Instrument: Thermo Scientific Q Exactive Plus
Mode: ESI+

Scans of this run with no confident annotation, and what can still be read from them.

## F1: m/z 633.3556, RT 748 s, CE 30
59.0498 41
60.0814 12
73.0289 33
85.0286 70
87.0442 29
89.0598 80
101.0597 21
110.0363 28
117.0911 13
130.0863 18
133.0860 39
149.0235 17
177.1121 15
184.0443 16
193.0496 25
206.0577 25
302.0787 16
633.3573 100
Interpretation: By mass alone: 130.0863 C6H12NO2+, 117.0911 C6H13O2+, 101.0597 C5H9O2+, 89.0598 C4H9O2+, 87.0442 C4H7O2+, 85.0286 C4H5O2+, 73.0289 C3H5O2+, 60.0814 C3H10N+, 59.0498 C3H7O+. Possible markers: 89.0598 (polyethylene glycol unit), 85.0286 (the acylcarnitine marker).

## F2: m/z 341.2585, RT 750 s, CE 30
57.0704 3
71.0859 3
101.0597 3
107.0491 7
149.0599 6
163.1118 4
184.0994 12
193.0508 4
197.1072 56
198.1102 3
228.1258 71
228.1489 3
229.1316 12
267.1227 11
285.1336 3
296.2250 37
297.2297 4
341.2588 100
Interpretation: Ion C22H33N2O+, likely [M+H]+ of C22H32N2O; structure open. A better scan would help confirm this. Estimated probability 0.82.
Peaks:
  m/z 57.0704 C4H9+
  m/z 107.0491 C7H7O+
  m/z 163.1118 C11H15O+
  m/z 184.0994 C12H12N2+•
  m/z 197.1072 C13H13N2+
  m/z 228.1258 C14H16N2O+•
  m/z 296.2250 C20H28N2+•
  m/z 341.2588 C22H33N2O+ precursor

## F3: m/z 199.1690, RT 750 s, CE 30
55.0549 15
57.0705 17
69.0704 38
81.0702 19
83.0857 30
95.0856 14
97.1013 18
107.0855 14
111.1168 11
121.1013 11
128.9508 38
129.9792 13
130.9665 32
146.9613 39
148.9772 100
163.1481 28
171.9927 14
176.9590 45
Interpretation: Ion C12H23O2+, likely [M+H]+ of C12H22O2; structure open. Some main peaks are unassigned, so the spectrum may be mixed.

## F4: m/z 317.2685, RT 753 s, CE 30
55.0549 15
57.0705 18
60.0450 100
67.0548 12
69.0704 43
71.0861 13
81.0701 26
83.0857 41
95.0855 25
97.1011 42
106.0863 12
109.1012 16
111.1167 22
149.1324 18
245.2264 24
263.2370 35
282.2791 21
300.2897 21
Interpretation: Ion formula C18H37O4+; adduct and structure open. Estimated probability 1.00.
Peaks:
  m/z 55.0549 C4H7+
  m/z 57.0705 C4H9+
  m/z 67.0548 C5H7+
  m/z 69.0704 C5H9+
  m/z 71.0861 C5H11+
  m/z 81.0701 C6H9+
  m/z 83.0857 C6H11+
  m/z 95.0855 C7H11+
  m/z 97.1011 C7H13+
  m/z 109.1012 C8H13+
  m/z 111.1167 C8H15+
  m/z 149.1324 C11H17+
  m/z 245.2264 C18H29+ (H8O4 lost)
  m/z 263.2370 C18H31O+ (3 H2O lost)

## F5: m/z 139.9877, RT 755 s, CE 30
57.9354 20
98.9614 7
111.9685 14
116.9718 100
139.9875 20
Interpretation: Reads as inorganic or metal-containing ion. Estimated probability 0.80.

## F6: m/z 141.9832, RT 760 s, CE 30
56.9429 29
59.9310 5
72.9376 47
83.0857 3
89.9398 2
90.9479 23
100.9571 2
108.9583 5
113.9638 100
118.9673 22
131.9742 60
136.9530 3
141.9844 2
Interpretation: Reads as inorganic or metal-containing ion. Estimated probability 0.80. The spectrum may be mixed.

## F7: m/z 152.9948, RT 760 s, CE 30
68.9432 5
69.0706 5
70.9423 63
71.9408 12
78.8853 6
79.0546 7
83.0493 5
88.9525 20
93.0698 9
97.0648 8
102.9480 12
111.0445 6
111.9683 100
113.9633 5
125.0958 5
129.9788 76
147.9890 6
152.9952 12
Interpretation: Reads as inorganic or metal-containing ion. Estimated probability 0.80.

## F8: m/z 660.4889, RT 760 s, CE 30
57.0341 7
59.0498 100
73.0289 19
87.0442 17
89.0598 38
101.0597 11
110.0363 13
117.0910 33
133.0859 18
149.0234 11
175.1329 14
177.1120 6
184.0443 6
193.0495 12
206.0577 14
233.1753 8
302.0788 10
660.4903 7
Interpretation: Ion C32H70NO12+, likely [M+NH4]+ of C32H66O12; structure open. Estimated probability 0.88.
Peaks:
  m/z 57.0341 C3H5O+
  m/z 59.0498 C3H7O+
  m/z 73.0289 C3H5O2+
  m/z 87.0442 C4H7O2+
  m/z 89.0598 C4H9O2+
  m/z 101.0597 C5H9O2+
  m/z 110.0363 C6H6O2+•
  m/z 117.0910 C6H13O2+
  m/z 149.0234 C8H5O3+
  m/z 175.1329 C9H19O3+
  m/z 177.1120 C8H17O4+
  m/z 184.0443 C4H10NO7+
  m/z 193.0495 C10H9O4+
  m/z 206.0577 C11H10O4+•
  m/z 233.1753 C12H25O4+
  m/z 660.4903 C32H70NO12+ precursor

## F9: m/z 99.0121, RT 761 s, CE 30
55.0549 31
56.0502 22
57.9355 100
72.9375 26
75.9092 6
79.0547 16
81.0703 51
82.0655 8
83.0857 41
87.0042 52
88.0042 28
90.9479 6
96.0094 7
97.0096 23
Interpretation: Not annotated. The spectrum may be mixed.

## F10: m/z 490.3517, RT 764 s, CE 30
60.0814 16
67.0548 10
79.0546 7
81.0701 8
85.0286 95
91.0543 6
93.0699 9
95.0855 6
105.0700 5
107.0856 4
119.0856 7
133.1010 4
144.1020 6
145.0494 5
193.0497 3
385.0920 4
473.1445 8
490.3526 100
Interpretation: Tentatively the lipid CAR 22:5;O (C29H47NO5, [M+H]+). Estimated probability 0.51.
Peaks:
  m/z 60.0814 C3H10N+
  m/z 67.0548 C5H7+
  m/z 79.0546 C6H7+
  m/z 81.0701 C6H9+
  m/z 85.0286 C4H5O2+
  m/z 91.0543 C7H7+
  m/z 93.0699 C7H9+
  m/z 95.0855 C7H11+
  m/z 105.0700 C8H9+
  m/z 107.0856 C8H11+
  m/z 119.0856 C9H11+
  m/z 144.1020 C7H14NO2+
  m/z 145.0494 C6H9O4+
  m/z 490.3526 C29H48NO5+ precursor

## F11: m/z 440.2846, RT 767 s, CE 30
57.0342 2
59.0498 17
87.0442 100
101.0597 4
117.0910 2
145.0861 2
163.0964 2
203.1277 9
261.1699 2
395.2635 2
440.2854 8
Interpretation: Candidate ion formulas, none certain: C20H42NO9+, score 0.88. The first would be C20H38O9 as [M+NH4]+. Under C20H42NO9+: main product ions: 203.1277 C10H19O4+, 101.0597 C5H9O2+, 87.0442 C4H7O2+, 59.0498 C3H7O+.

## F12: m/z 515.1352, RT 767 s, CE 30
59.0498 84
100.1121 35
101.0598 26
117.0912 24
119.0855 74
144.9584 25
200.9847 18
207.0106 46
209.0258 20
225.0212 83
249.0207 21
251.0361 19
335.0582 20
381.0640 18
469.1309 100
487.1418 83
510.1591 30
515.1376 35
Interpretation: Precursor loses CO to 487.1418, CH2O2 to 469.1309. By mass alone: 119.0855 C9H11+, 117.0912 C6H13O2+, 101.0598 C5H9O2+, 100.1121 C6H14N+, 59.0498 C3H7O+. Candidate ion formulas, none certain: C18H31N2O11S2+, score 0.20.

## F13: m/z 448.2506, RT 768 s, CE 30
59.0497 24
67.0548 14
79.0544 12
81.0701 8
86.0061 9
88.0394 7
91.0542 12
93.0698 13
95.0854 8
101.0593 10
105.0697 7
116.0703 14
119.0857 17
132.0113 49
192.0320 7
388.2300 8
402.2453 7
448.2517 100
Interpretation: Precursor loses CH2O2 to 402.2453, C2H4O2 to 388.2300. Candidate ion formulas, none certain: C25H38NO4S+, score 0.83. The first would be C25H37NO4S as [M+H]+. Under C25H38NO4S+: main product ions: 402.2453 C24H36NO2S+, 388.2300 C23H34NO2S+, 192.0320 C6H10NO4S+, 132.0113 C4H6NO2S+, 119.0857 C9H11+, 116.0703 C5H10NO2+, 105.0697 C8H9+, 101.0593 C5H9O2+, 95.0854 C7H11+, 93.0698 C7H9+, 91.0542 C7H7+, 88.0394 C3H6NO2+, 86.0061 C3H4NS+, 81.0701 C6H9+, 79.0544 C6H7+, 67.0548 C5H7+, 59.0497 C3H7O+.

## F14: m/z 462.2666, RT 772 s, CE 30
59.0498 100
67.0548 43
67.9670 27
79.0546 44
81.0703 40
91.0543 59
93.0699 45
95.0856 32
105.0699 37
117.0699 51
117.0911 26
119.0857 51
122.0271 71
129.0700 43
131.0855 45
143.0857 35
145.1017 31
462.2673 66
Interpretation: Candidate ion formulas, none certain: C26H40NO4S+, score 0.77. Under C26H40NO4S+: fragment formulas: 145.1017 C11H13+, 143.0857 C11H11+, 131.0855 C10H11+, 129.0700 C10H9+, 122.0271 C3H8NO2S+, 119.0857 C9H11+, 117.0911 C6H13O2+, 117.0699 C9H9+, 105.0699 C8H9+, 95.0856 C7H11+, 93.0699 C7H9+, 91.0543 C7H7+, 81.0703 C6H9+, 79.0546 C6H7+, 67.0548 C5H7+, 59.0498 C3H7O+.

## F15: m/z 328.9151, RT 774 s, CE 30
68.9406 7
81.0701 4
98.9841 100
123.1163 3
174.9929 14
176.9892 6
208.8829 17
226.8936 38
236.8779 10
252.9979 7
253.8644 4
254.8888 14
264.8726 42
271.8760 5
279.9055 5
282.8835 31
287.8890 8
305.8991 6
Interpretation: Reads as inorganic or metal-containing ion. Estimated probability 0.80.
